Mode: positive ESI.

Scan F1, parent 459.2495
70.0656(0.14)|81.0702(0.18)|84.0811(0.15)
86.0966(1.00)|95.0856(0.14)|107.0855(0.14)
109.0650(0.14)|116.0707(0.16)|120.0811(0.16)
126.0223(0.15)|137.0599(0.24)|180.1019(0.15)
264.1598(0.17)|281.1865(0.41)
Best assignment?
Tentative composition C25H35N2O6+. RT 187 s.
Ranked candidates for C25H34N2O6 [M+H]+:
CC12CCC(=NOCC(=O)ON3C(=O)CCC3=O)C=C1CCC1C2CCC2(C)C(O)CCC12 (15%)
other (85%)
Assigned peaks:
70.0656: C4H8N+
81.0702: C6H9+
84.0811: C5H10N+
86.0966: C5H12N+
95.0856: C7H11+
107.0855: C8H11+
109.0650: C7H9O+
116.0707: C5H10NO2+
120.0811: C8H10N+
137.0599: C8H9O2+
180.1019: C10H14NO2+
264.1598: C15H22NO3+
281.1865: C15H25N2O3+

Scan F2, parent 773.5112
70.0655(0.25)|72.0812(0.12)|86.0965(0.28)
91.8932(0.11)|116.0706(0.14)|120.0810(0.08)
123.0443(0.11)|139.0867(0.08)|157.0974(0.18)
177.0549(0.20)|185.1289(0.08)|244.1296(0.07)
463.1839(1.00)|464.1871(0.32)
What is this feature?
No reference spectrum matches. No confident formula. By mass alone: 157.0974 C7H13N2O2+, 139.0867 C7H11N2O+, 123.0443 C7H7O2+, 120.0810 C8H10N+, 116.0706 C5H10NO2+, 86.0965 C5H12N+, 72.0812 C4H10N+, 70.0655 C4H8N+. Possible markers: 86.0965 (leucine or isoleucine immonium), 70.0655 (proline immonium). RT 195 s.

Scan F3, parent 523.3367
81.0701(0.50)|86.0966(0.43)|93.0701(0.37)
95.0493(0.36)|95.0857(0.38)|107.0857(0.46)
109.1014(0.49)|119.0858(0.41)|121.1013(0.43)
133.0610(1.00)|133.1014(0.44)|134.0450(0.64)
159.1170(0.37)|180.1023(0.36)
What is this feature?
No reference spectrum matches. Formula candidates: C28H47N2O7+ (100% of fragment height). By mass alone: 159.1170 C12H15+, 133.1014 C10H13+, 119.0858 C9H11+, 109.1014 C8H13+, 107.0857 C8H11+, 95.0857 C7H11+, 95.0493 C6H7O+, 93.0701 C7H9+, 86.0966 C5H12N+, 81.0701 C6H9+. Possible markers: 86.0966 (leucine or isoleucine immonium). RT 198 s.

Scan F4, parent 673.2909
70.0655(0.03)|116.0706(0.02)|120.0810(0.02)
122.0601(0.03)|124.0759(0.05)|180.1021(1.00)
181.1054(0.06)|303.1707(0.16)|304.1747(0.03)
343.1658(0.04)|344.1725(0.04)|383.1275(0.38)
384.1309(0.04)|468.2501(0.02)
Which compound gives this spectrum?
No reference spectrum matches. Formula candidates: C33H45N4O9S+ (100% of fragment height). RT 201 s.

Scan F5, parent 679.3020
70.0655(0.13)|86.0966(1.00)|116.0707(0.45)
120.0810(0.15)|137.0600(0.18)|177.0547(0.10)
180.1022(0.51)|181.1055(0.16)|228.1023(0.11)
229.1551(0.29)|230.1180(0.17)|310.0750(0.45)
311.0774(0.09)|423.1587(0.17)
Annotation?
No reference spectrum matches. Formula candidates: C40H43N2O8+ (92% of fragment height). By mass alone: 137.0600 C8H9O2+, 120.0810 C8H10N+, 116.0707 C5H10NO2+, 86.0966 C5H12N+, 70.0655 C4H8N+. Possible markers: 120.0810 (phenylalanine immonium), 86.0966 (leucine or isoleucine immonium). RT 202 s.

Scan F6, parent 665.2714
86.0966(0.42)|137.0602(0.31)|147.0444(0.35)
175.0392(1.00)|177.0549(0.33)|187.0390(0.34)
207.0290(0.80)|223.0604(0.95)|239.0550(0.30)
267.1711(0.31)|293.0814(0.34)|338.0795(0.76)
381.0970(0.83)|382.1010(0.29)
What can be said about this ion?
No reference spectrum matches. Formula candidates: C35H41N2O11+ (100% of fragment height). By mass alone: 137.0602 C8H9O2+, 86.0966 C5H12N+. Possible markers: 86.0966 (leucine or isoleucine immonium). RT 206 s.

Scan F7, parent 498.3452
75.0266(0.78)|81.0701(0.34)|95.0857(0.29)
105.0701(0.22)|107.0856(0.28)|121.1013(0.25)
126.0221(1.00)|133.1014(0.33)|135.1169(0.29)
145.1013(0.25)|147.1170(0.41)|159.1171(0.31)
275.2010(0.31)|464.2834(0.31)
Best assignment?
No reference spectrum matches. No confident formula. By mass alone: 159.1171 C12H15+, 147.1170 C11H15+, 145.1013 C11H13+, 135.1169 C10H15+, 133.1014 C10H13+, 107.0856 C8H11+, 105.0701 C8H9+, 95.0857 C7H11+, 81.0701 C6H9+. RT 207 s.

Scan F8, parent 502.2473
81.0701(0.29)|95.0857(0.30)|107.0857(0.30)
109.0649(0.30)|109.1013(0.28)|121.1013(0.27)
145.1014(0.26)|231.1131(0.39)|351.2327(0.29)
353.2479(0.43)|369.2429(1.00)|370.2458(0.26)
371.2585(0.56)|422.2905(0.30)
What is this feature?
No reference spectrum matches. No confident formula. Mass differences fit SO3 to 422.2905. By mass alone: 145.1014 C11H13+, 109.1013 C8H13+, 109.0649 C7H9O+, 107.0857 C8H11+, 95.0857 C7H11+, 81.0701 C6H9+. RT 211 s.

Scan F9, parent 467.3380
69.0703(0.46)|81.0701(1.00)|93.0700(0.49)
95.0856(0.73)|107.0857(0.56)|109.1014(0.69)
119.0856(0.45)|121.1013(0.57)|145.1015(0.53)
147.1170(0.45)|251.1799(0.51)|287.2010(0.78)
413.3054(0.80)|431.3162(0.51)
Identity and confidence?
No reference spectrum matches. No confident formula. Mass differences fit 2 H2O to 431.3162, 3 H2O to 413.3054. By mass alone: 147.1170 C11H15+, 145.1015 C11H13+, 119.0856 C9H11+, 109.1014 C8H13+, 107.0857 C8H11+, 95.0856 C7H11+, 93.0700 C7H9+, 81.0701 C6H9+, 69.0703 C5H9+. RT 215 s.

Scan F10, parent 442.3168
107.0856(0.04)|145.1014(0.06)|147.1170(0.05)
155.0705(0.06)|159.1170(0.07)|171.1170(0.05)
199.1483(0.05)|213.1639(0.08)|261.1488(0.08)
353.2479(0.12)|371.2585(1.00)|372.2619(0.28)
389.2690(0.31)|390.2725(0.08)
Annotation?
[M+NH4]+ of C24H40O6; a weak lead is alpha-Phocaecholic acid, CC(CC(O)C(=O)O)C1CCC2C3C(O)CC4CC(O)CCC4(C)C3CC(O)C12C or something close to it. Class: Steroids and steroid derivatives. RT 215 s.
Ranked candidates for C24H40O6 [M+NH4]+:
alpha-Phocaecholic acid, CC(CC(O)C(=O)O)C1CCC2C3C(O)CC4CC(O)CCC4(C)C3CC(O)C12C (30%)
CC(CC(O)C(=O)O)C1CC(O)C2C3C(O)CC4CC(O)CCC4(C)C3CCC12C (11%)
1b,3a,7b-Trihydroxy-5b-cholanoic acid, CC12CCC3C(C(O)CC4CC(O)CC(O)C43C)C1CCC2C(O)CCCC(=O)O (8%)
CC(CCC(=O)O)C1CCC2C3C(O)CC4CC(O)CCC4(CO)C3CC(O)C12C (4%)
CC(CCC(=O)O)C1(O)CCC2C3C(O)CC4CC(O)CCC4(C)C3CC(O)C21C (3%)
other (44%)
Assigned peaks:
107.0856: C8H11+
145.1014: C11H13+
147.1170: C11H15+
155.0705: C8H11O3+
159.1170: C12H15+
171.1170: C13H15+
199.1483: C15H19+
213.1639: C16H21+
353.2479: C24H33O2+ (H11NO4 lost)
371.2585: C24H35O3+ (H9NO3 lost)
389.2690: C24H37O4+ (2 H2O + NH3 lost)

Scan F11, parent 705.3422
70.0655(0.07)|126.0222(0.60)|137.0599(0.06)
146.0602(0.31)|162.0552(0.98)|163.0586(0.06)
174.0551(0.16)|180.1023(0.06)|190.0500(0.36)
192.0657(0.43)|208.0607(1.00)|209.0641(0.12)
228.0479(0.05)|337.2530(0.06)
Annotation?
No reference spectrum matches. No confident formula. By mass alone: 137.0599 C8H9O2+, 70.0655 C4H8N+. RT 222 s.

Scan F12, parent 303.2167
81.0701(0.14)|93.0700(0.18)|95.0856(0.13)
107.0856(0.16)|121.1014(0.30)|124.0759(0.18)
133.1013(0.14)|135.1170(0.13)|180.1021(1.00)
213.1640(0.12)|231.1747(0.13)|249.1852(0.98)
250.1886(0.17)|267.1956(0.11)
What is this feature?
C16H31O5+; most likely C16H30O5 as [M+H]+. No structure assigned. RT 226 s.
Assigned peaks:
81.0701: C6H9+
93.0700: C7H9+
95.0856: C7H11+
107.0856: C8H11+
133.1013: C10H13+
135.1170: C10H15+
213.1640: C16H21+ (H10O5 lost)
231.1747: C16H23O+ (H8O4 lost)
249.1852: C16H25O2+ (3 H2O lost)
267.1956: C16H27O3+ (2 H2O lost)

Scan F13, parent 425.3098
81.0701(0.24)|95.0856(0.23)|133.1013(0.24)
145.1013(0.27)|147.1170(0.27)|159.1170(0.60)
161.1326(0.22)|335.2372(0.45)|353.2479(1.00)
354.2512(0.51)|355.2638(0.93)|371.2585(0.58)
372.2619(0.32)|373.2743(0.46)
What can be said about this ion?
C24H42NO5+; most likely C24H38O5 as [M+NH4]+. No structure assigned. What was isolated is the M+1 isotope of that ion. RT 234 s.

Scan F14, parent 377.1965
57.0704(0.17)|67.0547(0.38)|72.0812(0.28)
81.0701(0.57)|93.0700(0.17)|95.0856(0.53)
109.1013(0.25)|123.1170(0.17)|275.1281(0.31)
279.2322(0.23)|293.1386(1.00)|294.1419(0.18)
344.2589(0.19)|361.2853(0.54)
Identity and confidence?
C21H29O6+; most likely C21H28O6 as [M+H]+. No structure assigned. RT 234 s.
Assigned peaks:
57.0704: C4H9+
67.0547: C5H7+
81.0701: C6H9+
93.0700: C7H9+
95.0856: C7H11+
109.1013: C8H13+
123.1170: C9H15+
275.1281: C16H19O4+
293.1386: C16H21O5+ (C5H8O lost)

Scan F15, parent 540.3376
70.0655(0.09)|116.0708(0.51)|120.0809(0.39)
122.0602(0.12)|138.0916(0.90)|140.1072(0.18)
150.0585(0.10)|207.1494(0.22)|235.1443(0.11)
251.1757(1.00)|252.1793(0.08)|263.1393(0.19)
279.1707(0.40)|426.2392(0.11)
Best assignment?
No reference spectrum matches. No confident formula. By mass alone: 140.1072 C8H14NO+, 138.0916 C8H12NO+, 122.0602 C7H8NO+, 120.0809 C8H10N+, 116.0708 C5H10NO2+, 70.0655 C4H8N+. Possible markers: 120.0809 (phenylalanine immonium). RT 235 s.

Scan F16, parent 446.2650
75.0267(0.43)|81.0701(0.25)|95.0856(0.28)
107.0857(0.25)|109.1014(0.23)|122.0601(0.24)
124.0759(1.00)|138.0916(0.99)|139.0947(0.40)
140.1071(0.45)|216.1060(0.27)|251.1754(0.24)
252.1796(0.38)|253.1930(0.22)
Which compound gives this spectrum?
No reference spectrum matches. No confident formula. By mass alone: 140.1071 C8H14NO+, 138.0916 C8H12NO+, 124.0759 C7H10NO+, 122.0601 C7H8NO+, 109.1014 C8H13+, 107.0857 C8H11+, 95.0856 C7H11+, 81.0701 C6H9+. RT 237 s.

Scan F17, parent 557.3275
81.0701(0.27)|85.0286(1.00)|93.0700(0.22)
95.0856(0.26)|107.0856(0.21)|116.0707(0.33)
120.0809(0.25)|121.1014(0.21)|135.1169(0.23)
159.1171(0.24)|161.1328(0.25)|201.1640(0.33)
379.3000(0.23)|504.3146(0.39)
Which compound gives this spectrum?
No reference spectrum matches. No confident formula. By mass alone: 161.1328 C12H17+, 159.1171 C12H15+, 135.1169 C10H15+, 120.0809 C8H10N+, 116.0707 C5H10NO2+, 107.0856 C8H11+, 95.0856 C7H11+, 93.0700 C7H9+, 85.0286 C4H5O2+, 81.0701 C6H9+. Possible markers: 120.0809 (phenylalanine immonium). RT 259 s.

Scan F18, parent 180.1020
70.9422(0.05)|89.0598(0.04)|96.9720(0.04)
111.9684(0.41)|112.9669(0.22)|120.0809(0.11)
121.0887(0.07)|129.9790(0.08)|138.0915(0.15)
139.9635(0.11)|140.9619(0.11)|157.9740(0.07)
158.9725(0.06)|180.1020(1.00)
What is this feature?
Composition C10H14NO2+; not identified further. RT 260 s.

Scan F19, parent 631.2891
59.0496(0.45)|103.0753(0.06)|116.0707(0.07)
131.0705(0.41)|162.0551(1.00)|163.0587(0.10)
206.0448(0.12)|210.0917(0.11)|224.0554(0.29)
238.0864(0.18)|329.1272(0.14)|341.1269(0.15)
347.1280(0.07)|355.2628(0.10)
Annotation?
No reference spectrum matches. No confident formula. By mass alone: 131.0705 C6H11O3+, 116.0707 C5H10NO2+, 103.0753 C5H11O2+, 59.0496 C3H7O+. RT 261 s.

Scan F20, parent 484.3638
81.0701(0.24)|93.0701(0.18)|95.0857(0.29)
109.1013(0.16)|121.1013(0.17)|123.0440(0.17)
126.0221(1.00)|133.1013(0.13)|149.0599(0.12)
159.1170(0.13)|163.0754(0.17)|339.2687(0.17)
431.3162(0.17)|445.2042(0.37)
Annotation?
Tentative composition C27H50NO6+. A better scan would help confirm this. RT 270 s.
Assigned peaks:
81.0701: C6H9+
93.0701: C7H9+
95.0857: C7H11+
109.1013: C8H13+
123.0440: C7H7O2+
133.1013: C10H13+
149.0599: C9H9O2+
159.1170: C12H15+
163.0754: C10H11O2+
339.2687: C24H35O+
431.3162: C27H43O4+ (2 H2O + NH3 lost)

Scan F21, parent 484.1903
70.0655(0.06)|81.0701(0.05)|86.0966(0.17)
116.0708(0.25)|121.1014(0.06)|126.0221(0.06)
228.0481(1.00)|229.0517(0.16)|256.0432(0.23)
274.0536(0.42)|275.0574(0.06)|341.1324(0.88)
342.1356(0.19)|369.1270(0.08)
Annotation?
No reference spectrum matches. Formula candidates: C25H30N3O5S+ (91% of fragment height). The first would be C25H29N3O5S as [M+H]+. If C25H30N3O5S+: peaks explained: 369.1270 C20H21N2O3S+, 341.1324 C19H21N2O2S+, 274.0536 C14H12NO3S+, 256.0432 C14H10NO2S+, 228.0481 C13H10NOS+, 126.0221 C2H8NO3S+, 116.0708 C5H10NO2+, 86.0966 C5H12N+, 81.0701 C6H9+, 70.0655 C4H8N+. RT 274 s.

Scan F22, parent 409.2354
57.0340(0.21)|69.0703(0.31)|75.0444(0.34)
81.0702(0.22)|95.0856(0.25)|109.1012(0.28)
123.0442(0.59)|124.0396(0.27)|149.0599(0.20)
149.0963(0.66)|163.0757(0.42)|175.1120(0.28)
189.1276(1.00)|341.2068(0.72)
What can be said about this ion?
A weak lead: MG 18:2;O, C21H38O5, [M+K]+. This ion alone may not settle the call. RT 317 s.
Assigned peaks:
57.0340: C3H5O+
69.0703: C5H9+
75.0444: C3H7O2+
81.0702: C6H9+
95.0856: C7H11+
109.1012: C8H13+
123.0442: C7H7O2+
149.0599: C9H9O2+
149.0963: C10H13O+
163.0757: C10H11O2+
175.1120: C12H15O+
189.1276: C13H17O+

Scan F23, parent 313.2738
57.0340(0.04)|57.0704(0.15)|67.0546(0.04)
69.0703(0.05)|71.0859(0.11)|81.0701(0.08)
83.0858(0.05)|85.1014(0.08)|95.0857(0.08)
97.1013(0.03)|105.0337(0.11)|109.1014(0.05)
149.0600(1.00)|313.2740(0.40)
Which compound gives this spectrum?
Composition C19H37O3+; not identified further. RT 320 s.

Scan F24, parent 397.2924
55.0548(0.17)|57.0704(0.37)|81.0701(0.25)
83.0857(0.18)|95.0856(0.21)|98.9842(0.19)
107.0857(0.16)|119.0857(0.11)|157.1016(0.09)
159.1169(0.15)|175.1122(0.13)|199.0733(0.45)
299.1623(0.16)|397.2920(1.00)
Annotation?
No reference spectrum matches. No confident formula. By mass alone: 159.1169 C12H15+, 157.1016 C12H13+, 119.0857 C9H11+, 107.0857 C8H11+, 95.0856 C7H11+, 83.0857 C6H11+, 81.0701 C6H9+, 57.0704 C4H9+, 55.0548 C4H7+. RT 326 s.

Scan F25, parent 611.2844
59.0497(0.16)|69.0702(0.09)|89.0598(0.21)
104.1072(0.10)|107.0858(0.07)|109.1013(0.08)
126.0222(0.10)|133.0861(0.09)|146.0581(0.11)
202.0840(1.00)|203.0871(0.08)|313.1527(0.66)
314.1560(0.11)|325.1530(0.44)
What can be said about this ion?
C33H40N4NaO6+; most likely C33H40N4O6 as [M+Na]+. No structure assigned. Class: Tetrapyrroles and derivatives. RT 336 s.
Assigned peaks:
59.0497: C3H7O+
69.0702: C5H9+
104.1072: C5H14NO+
107.0858: C8H11+
109.1013: C8H13+
146.0581: C7H9NNaO+
202.0840: C10H13NNaO2+
313.1527: C16H22N2NaO3+
325.1530: C17H22N2NaO3+

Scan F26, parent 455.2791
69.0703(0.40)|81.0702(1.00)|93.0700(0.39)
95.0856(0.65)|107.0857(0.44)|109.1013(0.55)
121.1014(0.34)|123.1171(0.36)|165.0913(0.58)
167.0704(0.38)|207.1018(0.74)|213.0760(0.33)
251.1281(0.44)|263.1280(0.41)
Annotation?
Tentative composition C28H39O5+. RT 337 s.
Assigned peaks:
69.0703: C5H9+
81.0702: C6H9+
93.0700: C7H9+
95.0856: C7H11+
107.0857: C8H11+
109.1013: C8H13+
123.1171: C9H15+
165.0913: C10H13O2+
167.0704: C9H11O3+
207.1018: C12H15O3+
213.0760: C10H13O5+
251.1281: C14H19O4+
263.1280: C15H19O4+

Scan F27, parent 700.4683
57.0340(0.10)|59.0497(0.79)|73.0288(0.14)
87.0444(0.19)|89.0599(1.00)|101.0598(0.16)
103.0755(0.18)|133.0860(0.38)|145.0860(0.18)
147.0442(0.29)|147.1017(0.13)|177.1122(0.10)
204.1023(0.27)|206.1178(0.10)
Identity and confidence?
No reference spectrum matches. Formula candidates: C34H72NO9P2+ (100% of fragment height). By mass alone: 147.1017 C7H15O3+, 145.0860 C7H13O3+, 133.0860 C6H13O3+, 103.0755 C5H11O2+, 101.0598 C5H9O2+, 89.0599 C4H9O2+, 87.0444 C4H7O2+, 73.0288 C3H5O2+, 59.0497 C3H7O+, 57.0340 C3H5O+. Possible markers: 133.0860 (polyethylene glycol unit), 89.0599 (polyethylene glycol unit). RT 346 s.

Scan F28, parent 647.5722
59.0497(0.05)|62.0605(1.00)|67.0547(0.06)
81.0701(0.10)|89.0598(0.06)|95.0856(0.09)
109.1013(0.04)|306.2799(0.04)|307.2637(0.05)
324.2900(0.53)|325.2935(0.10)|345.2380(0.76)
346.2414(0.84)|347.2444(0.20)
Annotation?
Tentative composition C40H75N2O4+. RT 347 s.

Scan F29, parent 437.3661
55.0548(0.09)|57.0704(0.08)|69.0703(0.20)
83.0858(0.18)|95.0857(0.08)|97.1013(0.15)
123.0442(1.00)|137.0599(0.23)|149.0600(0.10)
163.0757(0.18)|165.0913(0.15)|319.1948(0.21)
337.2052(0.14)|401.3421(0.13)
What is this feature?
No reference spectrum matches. No confident formula. By mass alone: 165.0913 C10H13O2+, 137.0599 C8H9O2+, 123.0442 C7H7O2+, 97.1013 C7H13+, 95.0857 C7H11+, 83.0858 C6H11+, 69.0703 C5H9+, 57.0704 C4H9+, 55.0548 C4H7+. RT 362 s.

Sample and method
Organism: Mus musculus
Mass spectrometer: Q Exactive
Study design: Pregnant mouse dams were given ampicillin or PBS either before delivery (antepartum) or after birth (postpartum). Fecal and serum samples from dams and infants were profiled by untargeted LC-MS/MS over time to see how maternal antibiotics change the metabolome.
Method: C18 positive mode DDA Q Exactive
Material: feces
Title: Maternal Infant Mouse Antibiotics
